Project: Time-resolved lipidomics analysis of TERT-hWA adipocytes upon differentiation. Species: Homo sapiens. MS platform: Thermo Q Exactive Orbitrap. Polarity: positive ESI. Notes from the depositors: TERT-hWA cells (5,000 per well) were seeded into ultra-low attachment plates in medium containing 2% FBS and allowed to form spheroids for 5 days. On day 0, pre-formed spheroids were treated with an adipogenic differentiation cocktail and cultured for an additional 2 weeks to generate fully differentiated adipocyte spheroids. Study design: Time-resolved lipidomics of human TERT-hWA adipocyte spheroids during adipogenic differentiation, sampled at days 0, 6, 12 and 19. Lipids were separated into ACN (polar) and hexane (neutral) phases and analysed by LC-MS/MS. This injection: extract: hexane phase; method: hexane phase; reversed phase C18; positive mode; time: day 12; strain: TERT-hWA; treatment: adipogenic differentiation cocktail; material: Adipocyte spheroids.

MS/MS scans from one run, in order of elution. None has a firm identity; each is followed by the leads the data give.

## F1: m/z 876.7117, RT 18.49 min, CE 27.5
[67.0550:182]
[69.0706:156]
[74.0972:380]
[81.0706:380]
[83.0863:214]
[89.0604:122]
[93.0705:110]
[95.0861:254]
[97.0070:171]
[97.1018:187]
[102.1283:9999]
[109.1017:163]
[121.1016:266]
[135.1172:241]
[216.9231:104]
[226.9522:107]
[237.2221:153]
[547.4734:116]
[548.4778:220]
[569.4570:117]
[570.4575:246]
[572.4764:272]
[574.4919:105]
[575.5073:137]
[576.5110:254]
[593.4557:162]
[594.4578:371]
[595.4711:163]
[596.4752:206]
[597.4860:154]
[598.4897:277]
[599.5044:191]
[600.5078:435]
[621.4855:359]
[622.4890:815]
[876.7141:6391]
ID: Ion formula C55H96NaO6+; adduct and structure open. What was isolated is the M+1 isotope of that ion. The spectrum may be mixed.

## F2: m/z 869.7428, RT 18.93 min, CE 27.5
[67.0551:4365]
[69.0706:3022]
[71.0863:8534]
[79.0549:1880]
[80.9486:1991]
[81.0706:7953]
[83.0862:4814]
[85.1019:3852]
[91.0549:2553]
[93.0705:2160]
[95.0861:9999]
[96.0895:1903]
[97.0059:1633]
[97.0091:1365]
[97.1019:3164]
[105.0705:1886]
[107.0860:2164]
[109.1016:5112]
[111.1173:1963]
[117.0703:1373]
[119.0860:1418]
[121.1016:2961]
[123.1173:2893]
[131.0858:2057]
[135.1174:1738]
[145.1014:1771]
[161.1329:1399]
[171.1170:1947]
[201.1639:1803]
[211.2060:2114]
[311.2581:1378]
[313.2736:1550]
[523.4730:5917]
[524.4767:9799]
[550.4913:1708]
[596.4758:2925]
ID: Tentative composition C55H98NO6+.

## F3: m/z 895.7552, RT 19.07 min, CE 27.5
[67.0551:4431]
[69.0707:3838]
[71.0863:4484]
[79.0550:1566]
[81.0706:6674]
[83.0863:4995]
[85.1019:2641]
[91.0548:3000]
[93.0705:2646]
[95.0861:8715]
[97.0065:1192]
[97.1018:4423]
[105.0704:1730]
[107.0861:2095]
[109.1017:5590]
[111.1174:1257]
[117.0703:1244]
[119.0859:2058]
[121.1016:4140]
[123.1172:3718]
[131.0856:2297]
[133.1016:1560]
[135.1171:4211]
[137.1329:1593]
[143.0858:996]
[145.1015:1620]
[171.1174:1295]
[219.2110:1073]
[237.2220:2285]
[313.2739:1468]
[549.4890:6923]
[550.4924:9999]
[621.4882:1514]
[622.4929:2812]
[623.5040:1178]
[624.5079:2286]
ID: Ion formula C57H100NO6+; adduct and structure open. What was isolated is the M+1 isotope of that ion. Estimated probability 0.96.
